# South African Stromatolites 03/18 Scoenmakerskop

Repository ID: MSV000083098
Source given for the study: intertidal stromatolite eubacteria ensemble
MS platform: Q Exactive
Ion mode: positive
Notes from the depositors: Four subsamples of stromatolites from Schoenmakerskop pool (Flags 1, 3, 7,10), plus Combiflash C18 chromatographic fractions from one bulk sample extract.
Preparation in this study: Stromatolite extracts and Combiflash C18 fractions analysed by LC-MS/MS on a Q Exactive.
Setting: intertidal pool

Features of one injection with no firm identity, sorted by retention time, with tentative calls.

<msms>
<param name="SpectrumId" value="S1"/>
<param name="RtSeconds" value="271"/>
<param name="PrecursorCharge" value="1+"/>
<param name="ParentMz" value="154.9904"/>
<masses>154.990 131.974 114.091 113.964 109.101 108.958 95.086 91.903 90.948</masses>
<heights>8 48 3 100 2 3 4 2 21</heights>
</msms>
Reads as iron adduct ion (FeC4H7N2O+). Estimated probability 0.92.

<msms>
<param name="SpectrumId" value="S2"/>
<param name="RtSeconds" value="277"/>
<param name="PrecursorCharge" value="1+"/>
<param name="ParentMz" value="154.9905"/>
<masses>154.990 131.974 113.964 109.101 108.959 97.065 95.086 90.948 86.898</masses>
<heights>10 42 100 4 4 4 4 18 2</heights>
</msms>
Reads as iron adduct ion (FeC4H7N2O+). Estimated probability 0.92.

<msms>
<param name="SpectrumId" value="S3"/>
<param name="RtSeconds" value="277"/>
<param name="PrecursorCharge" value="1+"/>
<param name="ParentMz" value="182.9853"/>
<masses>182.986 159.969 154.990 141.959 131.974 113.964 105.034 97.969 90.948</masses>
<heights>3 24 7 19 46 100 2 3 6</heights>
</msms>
Reads as inorganic or metal-containing ion. Estimated probability 0.80.

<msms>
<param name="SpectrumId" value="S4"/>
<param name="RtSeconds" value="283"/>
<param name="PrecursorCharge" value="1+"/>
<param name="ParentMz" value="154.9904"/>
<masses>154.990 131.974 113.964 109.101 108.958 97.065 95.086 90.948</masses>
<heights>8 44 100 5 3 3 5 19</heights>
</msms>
Reads as iron adduct ion (FeC4H7N2O+). Estimated probability 0.92.

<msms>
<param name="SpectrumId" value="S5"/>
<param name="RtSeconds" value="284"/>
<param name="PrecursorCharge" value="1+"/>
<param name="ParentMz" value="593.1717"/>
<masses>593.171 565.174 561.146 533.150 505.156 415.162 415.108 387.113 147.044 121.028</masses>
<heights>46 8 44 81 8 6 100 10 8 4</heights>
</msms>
Ion formula probably C37H25N2O6+. Estimated probability 0.66.
Peak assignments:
  593.171 C37H25N2O6+ (precursor)
  561.146 C36H21N2O5+ loss of CH4O
  533.150 C35H21N2O4+ loss of C2H4O2
  505.156 C34H21N2O3+ loss of C3H4O3
  415.108 C27H15N2O3+
  387.113 C26H15N2O2+
  147.044 C9H7O2+

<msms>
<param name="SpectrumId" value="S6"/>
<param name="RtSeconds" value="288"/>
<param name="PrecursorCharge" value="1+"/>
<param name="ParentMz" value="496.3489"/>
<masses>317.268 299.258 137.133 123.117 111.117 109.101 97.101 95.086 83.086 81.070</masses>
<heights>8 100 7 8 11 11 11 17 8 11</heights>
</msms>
Likely the lipid MGMG 15:0 (C24H46O9, [M+NH4]+). Estimated probability 0.81.
Peak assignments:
  317.268 C18H37O4+
  299.258 C18H35O3+
  137.133 C10H17+
  123.117 C9H15+
  111.117 C8H15+
  109.101 C8H13+
  97.101 C7H13+
  95.086 C7H11+
  83.086 C6H11+
  81.070 C6H9+

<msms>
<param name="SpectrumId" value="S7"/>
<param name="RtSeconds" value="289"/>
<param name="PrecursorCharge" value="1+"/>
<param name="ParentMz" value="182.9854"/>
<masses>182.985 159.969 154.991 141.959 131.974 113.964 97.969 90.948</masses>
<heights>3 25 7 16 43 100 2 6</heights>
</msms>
Reads as inorganic or metal-containing ion. Estimated probability 0.80.

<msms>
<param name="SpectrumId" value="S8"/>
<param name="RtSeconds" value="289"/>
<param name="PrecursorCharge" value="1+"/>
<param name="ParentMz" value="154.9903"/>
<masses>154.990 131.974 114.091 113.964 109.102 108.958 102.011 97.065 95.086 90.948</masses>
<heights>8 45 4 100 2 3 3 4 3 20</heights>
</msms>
Reads as iron adduct ion (FeC4H7N2O+). Estimated probability 0.92.

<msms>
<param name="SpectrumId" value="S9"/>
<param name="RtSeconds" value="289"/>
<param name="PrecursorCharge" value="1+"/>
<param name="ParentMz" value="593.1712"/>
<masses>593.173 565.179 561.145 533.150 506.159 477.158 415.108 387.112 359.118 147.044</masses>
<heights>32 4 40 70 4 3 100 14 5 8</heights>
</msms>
Ion formula probably C37H25N2O6+. Estimated probability 0.66.
Peak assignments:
  593.173 C37H25N2O6+ (precursor)
  561.145 C36H21N2O5+ loss of CH4O
  533.150 C35H21N2O4+ loss of C2H4O2
  415.108 C27H15N2O3+
  387.112 C26H15N2O2+
  359.118 C25H15N2O+
  147.044 C9H7O2+

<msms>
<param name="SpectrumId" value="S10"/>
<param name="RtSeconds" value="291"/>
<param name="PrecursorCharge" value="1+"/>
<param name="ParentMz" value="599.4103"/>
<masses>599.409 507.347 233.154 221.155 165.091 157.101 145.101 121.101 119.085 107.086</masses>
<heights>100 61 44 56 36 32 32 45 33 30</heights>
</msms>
Ion formula probably C40H55O4+. Estimated probability 0.79.
Peak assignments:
  599.409 C40H55O4+ (precursor)
  507.347 C33H47O4+ loss of C7H8
  233.154 C15H21O2+
  165.091 C10H13O2+
  157.101 C12H13+
  145.101 C11H13+
  121.101 C9H13+
  119.085 C9H11+
  107.086 C8H11+

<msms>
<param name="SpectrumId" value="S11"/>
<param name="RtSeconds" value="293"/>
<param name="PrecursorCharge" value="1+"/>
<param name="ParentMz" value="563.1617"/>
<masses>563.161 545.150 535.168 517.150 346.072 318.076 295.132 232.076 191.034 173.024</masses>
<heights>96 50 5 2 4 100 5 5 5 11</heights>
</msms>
Ion formula probably C36H23N2O5+. Estimated probability 0.57.
Peak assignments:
  563.161 C36H23N2O5+ (precursor)
  545.150 C36H21N2O4+ loss of H2O
  535.168 C35H23N2O4+ loss of CO
  318.076 C19H12NO4+
  232.076 C16H10NO+
  191.034 C10H7O4+

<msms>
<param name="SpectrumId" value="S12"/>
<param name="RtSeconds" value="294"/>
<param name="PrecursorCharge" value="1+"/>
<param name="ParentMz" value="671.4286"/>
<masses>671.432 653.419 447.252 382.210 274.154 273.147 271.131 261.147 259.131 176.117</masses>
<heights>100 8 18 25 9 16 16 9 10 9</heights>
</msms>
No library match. No formula scored well. Mass differences fit H2O to 653.419.

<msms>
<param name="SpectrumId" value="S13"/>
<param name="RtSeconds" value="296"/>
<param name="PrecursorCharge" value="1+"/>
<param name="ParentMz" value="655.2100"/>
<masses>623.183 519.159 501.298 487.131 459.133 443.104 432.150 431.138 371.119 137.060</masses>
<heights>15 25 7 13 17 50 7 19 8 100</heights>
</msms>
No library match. Ranked ion formulas (unconfirmed): C27H43O14S2+ (87% of fragment height). The first would be C27H42O14S2 as [M+H]+. Under C27H43O14S2+: main product ions: 623.183 C26H39O13S2+, 519.159 C19H35O12S2+, 487.131 C18H31O11S2+, 459.133 C20H27O10S+, 443.104 C16H27O10S2+, 431.138 C19H27O9S+, 137.060 C8H9O2+. Mass differences fit CH4O to 623.183.

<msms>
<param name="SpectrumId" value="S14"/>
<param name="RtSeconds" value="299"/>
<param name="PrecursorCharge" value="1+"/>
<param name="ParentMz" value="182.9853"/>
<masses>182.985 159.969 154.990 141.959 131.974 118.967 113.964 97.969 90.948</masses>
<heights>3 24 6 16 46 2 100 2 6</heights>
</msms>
Reads as inorganic or metal-containing ion. Estimated probability 0.80.

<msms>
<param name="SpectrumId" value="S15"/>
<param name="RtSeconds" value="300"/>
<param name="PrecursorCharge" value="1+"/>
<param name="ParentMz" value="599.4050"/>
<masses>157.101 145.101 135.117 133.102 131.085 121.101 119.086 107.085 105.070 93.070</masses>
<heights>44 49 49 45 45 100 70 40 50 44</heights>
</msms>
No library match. Ranked ion formulas (unconfirmed): C35H55N2O6+ (100% of fragment height). The first would be C35H54N2O6 as [M+H]+. Under C35H55N2O6+: fragments: 157.101 C12H13+, 145.101 C11H13+, 135.117 C10H15+, 133.102 C10H13+, 131.085 C10H11+, 121.101 C9H13+, 119.086 C9H11+, 107.085 C8H11+, 105.070 C8H9+, 93.070 C7H9+.

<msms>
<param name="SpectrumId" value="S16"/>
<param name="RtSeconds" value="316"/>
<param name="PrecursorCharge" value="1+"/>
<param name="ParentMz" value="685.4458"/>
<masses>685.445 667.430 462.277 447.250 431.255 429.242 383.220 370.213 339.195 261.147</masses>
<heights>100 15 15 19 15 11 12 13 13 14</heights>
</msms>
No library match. No formula scored well.

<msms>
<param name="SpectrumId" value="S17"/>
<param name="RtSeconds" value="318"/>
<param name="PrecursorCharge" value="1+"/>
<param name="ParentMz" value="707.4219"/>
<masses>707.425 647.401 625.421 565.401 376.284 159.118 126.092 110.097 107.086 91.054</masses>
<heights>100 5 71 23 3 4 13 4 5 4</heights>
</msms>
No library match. No formula scored well. Low-mass fragments fit 159.118 C12H15+, 126.092 C7H12NO+, 110.097 C7H12N+, 107.086 C8H11+, 91.054 C7H7+.

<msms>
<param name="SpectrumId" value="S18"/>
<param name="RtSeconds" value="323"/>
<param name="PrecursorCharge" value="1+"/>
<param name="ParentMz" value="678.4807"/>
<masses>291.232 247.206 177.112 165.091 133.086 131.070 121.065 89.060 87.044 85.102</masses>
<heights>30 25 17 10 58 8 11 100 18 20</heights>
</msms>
[M+NH4]+ of C35H64O11; a weak lead is CCCCCCCCCc1ccc(OCCOCCOCCOCCOCCOCCOCCOCCOCCOCCO)cc1 or something close to it. Class: Phenol ethers. Estimated probability 0.52.
Structure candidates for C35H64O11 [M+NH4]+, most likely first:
  CCCCCCCCCc1ccc(OCCOCCOCCOCCOCCOCCOCCOCCOCCOCCO)cc1, p=18%
  CCCCCCC(C)(C)c1ccc(OCCOCCOCCOCCOCCOCCOCCOCCOCCOCCO)cc1, p=14%
  CC(C)CC(C)CC(C)c1ccc(OCCOCCOCCOCCOCCOCCOCCOCCOCCOCCO)cc1, p=6%
  none of these, p=62%
Peak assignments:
  291.232 C19H31O2+
  247.206 C17H27O+
  177.112 C8H17O4+
  165.091 C10H13O2+
  133.086 C6H13O3+
  131.070 C6H11O3+
  121.065 C8H9O+
  89.060 C4H9O2+
  87.044 C4H7O2+
  85.102 C6H13+

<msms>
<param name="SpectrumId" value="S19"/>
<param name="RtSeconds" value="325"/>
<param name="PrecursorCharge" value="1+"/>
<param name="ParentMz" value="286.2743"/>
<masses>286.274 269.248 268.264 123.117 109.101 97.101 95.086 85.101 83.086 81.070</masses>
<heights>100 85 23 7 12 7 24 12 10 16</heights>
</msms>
[M+H]+ of C17H35NO2; probably Pentadecanoyl Ethanolamide, CCCCCCCCCCCCCCC(=O)NCCO or a near isomer. Class: Organonitrogen compounds. Estimated probability 0.84.
Structure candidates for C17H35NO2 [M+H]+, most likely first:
  Pentadecanoyl Ethanolamide, CCCCCCCCCCCCCCC(=O)NCCO, p=13%
  none of these, p=87%
Peak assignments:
  286.274 C17H36NO2+ (precursor)
  269.248 C17H33O2+ loss of NH3
  268.264 C17H34NO+ loss of H2O
  123.117 C9H15+
  109.101 C8H13+
  97.101 C7H13+
  95.086 C7H11+
  85.101 C6H13+
  83.086 C6H11+
  81.070 C6H9+

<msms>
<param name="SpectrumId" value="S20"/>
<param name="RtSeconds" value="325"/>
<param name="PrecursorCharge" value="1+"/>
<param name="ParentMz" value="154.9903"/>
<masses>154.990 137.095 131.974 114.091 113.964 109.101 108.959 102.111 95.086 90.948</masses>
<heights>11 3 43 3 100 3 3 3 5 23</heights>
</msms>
Reads as iron adduct ion (FeC4H7N2O+). Estimated probability 0.92.

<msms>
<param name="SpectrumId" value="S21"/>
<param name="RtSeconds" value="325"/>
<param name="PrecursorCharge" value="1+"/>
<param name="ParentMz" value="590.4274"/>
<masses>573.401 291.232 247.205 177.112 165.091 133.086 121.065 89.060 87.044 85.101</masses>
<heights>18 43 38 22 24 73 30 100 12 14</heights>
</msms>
[M+NH4]+ of C31H56O9; a weak lead is CCCCCCCCCc1ccc(OCCOCCOCCOCCOCCOCCOCCOCCO)cc1 or something close to it. Class: Phenol ethers. Estimated probability 0.52.
Structure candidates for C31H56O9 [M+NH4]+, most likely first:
  CCCCCCCCCc1ccc(OCCOCCOCCOCCOCCOCCOCCOCCO)cc1, p=30%
  CCCCCCC(C)(C)c1ccc(OCCOCCOCCOCCOCCOCCOCCOCCO)cc1, p=20%
  none of these, p=50%
Peak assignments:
  573.401 C31H57O9+ loss of NH3
  291.232 C19H31O2+
  247.205 C17H27O+
  165.091 C10H13O2+
  121.065 C8H9O+
  87.044 C4H7O2+
  85.101 C6H13+

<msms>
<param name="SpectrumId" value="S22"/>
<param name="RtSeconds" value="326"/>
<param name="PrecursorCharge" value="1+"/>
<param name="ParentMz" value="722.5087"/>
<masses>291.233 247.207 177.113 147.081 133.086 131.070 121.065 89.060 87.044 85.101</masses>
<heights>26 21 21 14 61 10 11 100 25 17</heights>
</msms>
[M+NH4]+ of C37H68O12; a weak lead is CCCCCCCCCc1ccc(OCCOCCOCCOCCOCCOCCOCCOCCOCCOCCOCCO)cc1 or something close to it. Class: Phenol ethers. Estimated probability 0.52.
Structure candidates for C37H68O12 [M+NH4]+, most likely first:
  CCCCCCCCCc1ccc(OCCOCCOCCOCCOCCOCCOCCOCCOCCOCCOCCO)cc1, p=37%
  CCCCCCC(C)(C)c1ccc(OCCOCCOCCOCCOCCOCCOCCOCCOCCOCCOCCO)cc1, p=11%
  CCC(C)CCC(CC)c1ccc(OCCOCCOCCOCCOCCOCCOCCOCCOCCOCCOCCO)cc1, p=6%
  none of these, p=46%
Peak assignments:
  291.233 C19H31O2+
  247.207 C17H27O+
  177.113 C8H17O4+
  147.081 C10H11O+
  133.086 C6H13O3+
  131.070 C6H11O3+
  121.065 C8H9O+
  89.060 C4H9O2+
  87.044 C4H7O2+
  85.101 C6H13+

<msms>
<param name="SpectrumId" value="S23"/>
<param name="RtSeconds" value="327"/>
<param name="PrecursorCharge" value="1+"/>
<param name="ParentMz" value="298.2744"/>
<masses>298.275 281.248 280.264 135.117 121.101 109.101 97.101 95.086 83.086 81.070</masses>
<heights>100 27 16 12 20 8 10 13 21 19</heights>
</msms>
Tentatively the lipid NAE 16:1 (C18H35NO2, [M+H]+). Estimated probability 0.95.
Peak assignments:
  298.275 C18H36NO2+ (precursor)
  281.248 C18H33O2+ loss of NH3
  280.264 C18H34NO+ loss of H2O
  135.117 C10H15+
  121.101 C9H13+
  109.101 C8H13+
  97.101 C7H13+
  95.086 C7H11+
  83.086 C6H11+
  81.070 C6H9+

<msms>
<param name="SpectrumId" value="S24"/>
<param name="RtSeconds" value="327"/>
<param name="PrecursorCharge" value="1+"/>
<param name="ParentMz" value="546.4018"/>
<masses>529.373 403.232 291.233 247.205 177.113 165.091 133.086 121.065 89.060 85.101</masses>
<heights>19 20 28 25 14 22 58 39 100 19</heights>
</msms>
[M+NH4]+ of C29H52O8; a weak lead is CCCCCCCCCc1ccc(OCCOCCOCCOCCOCCOCCOCCO)cc1 or something close to it. Class: Benzene and substituted derivatives. Estimated probability 0.52.
Structure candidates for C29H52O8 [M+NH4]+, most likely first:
  CCCCCCCCCc1ccc(OCCOCCOCCOCCOCCOCCOCCO)cc1, p=22%
  CCCCCCC(C)(C)c1ccc(OCCOCCOCCOCCOCCOCCOCCO)cc1, p=18%
  none of these, p=60%
Peak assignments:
  529.373 C29H53O8+ loss of NH3
  403.232 C20H35O8+
  291.233 C19H31O2+
  247.205 C17H27O+
  165.091 C10H13O2+
  121.065 C8H9O+
  85.101 C6H13+

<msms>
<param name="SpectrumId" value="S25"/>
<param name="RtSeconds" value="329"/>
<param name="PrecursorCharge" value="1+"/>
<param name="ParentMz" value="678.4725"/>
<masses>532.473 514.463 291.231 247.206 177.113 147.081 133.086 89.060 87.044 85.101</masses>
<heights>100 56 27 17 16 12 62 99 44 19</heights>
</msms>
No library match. No formula scored well. Low-mass fragments fit 133.086 C6H13O3+, 89.060 C4H9O2+, 87.044 C4H7O2+, 85.101 C6H13+.

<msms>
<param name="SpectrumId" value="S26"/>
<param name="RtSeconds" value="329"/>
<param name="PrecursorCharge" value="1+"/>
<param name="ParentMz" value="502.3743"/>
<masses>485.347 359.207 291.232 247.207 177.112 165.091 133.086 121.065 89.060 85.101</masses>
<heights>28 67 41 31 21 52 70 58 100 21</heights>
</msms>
[M+NH4]+ of C27H48O7; a weak lead is CCCCCCCCCc1ccc(OCCOCCOCCOCCOCCOCCO)cc1 or something close to it. Class: Benzene and substituted derivatives. Estimated probability 0.51.
Structure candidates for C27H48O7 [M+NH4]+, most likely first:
  CCCCCCC(C)(C)c1ccc(OCCOCCOCCOCCOCCOCCO)cc1, p=21%
  CCCCCCCCCc1ccc(OCCOCCOCCOCCOCCOCCO)cc1, p=14%
  none of these, p=65%
Peak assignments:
  485.347 C27H49O7+ loss of NH3
  359.207 C18H31O7+
  165.091 C10H13O2+
  121.065 C8H9O+
  85.101 C6H13+

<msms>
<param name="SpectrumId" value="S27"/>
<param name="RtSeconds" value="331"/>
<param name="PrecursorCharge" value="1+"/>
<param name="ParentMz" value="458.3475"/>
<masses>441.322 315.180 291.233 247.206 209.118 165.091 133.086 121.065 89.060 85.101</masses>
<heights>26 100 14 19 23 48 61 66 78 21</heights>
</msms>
[M+NH4]+ of C25H44O6; a weak lead is CCCCCCCCCc1ccc(OCCOCCOCCOCCOCCO)cc1 or something close to it. Class: Benzene and substituted derivatives. Estimated probability 0.51.
Structure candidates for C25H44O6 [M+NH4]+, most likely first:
  CCCCCCC(C)(C)c1ccc(OCCOCCOCCOCCOCCO)cc1, p=28%
  CCCCCCCCCc1ccc(OCCOCCOCCOCCOCCO)cc1, p=14%
  none of these, p=58%
Peak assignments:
  441.322 C25H45O6+ loss of NH3
  315.180 C16H27O6+
  247.206 C17H27O+
  209.118 C12H17O3+
  165.091 C10H13O2+
  121.065 C8H9O+
  85.101 C6H13+

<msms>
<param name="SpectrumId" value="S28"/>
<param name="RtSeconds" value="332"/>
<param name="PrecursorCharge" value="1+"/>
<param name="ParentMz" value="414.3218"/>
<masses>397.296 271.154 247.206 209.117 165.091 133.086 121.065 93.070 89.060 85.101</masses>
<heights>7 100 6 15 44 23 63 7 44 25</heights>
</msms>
C23H44NO5+; most likely C23H40O5 as [M+NH4]+. No structure assigned. Estimated probability 1.00.
Structure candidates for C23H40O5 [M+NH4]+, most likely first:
  CCCCCCC(C)(C)c1ccc(OCCOCCOCCOCCO)cc1, p=30%
  none of these, p=70%
Peak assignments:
  397.296 C23H41O5+ loss of NH3
  271.154 C14H23O5+
  209.117 C12H17O3+
  165.091 C10H13O2+
  121.065 C8H9O+
  93.070 C7H9+
  85.101 C6H13+

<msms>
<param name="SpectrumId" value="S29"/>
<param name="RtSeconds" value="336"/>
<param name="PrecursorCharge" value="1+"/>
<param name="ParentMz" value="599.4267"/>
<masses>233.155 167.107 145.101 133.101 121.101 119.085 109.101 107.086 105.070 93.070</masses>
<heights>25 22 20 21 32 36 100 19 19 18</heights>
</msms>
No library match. No formula scored well. Low-mass fragments fit 145.101 C11H13+, 133.101 C10H13+, 121.101 C9H13+, 119.085 C9H11+, 109.101 C8H13+, 107.086 C8H11+, 105.070 C8H9+, 93.070 C7H9+.

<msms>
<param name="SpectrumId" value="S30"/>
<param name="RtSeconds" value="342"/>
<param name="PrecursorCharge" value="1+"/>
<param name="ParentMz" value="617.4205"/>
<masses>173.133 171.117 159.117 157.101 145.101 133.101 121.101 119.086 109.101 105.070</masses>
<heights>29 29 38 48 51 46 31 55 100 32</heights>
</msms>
C40H57O5+; most likely C40H56O5 as [M+H]+. No structure assigned. Class: Prenol lipids. Estimated probability 0.84.
Peak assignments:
  173.133 C13H17+
  171.117 C13H15+
  159.117 C12H15+
  157.101 C12H13+
  145.101 C11H13+
  133.101 C10H13+
  121.101 C9H13+
  119.086 C9H11+
  109.101 C8H13+
  105.070 C8H9+
